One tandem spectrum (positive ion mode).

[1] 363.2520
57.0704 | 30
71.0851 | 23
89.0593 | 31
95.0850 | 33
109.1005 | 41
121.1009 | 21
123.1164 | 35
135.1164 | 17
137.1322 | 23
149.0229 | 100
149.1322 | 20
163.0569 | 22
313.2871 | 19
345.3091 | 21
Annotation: C22H35O4+; most likely C22H34O4 as [M+H]+. No structure assigned. Retention 10.9 min.
Ranked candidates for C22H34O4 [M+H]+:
3-Acetoxy-8(17),13E-labdadien-15-oic acid, C=C1CCC2C(C)(C)C(OC(C)=O)CCC2(C)C1CCC(C)=CC(=O)O 5%
Annoglabasin B, CC(=O)OCC1(C)CCCC2(C)C1CCC13CC(CCC12)C(C(=O)O)C3 4%
CC(=O)OC1CCC2(C)C3CCC4CC3(CCC2C1(C)C)CC4C(=O)O 4%
other 87%
Peak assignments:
149.1322: C11H17+
149.0229: C8H5O3+
137.1322: C10H17+
135.1164: C10H15+
123.1164: C9H15+
121.1009: C9H13+
109.1005: C8H13+
95.0850: C7H11+
71.0851: C5H11+
57.0704: C4H9+

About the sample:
Source given for the study: environmental samples
Mass spectrometer: LTQ Orbitrap Elite
Material: sea spray aerosol on filter
Title: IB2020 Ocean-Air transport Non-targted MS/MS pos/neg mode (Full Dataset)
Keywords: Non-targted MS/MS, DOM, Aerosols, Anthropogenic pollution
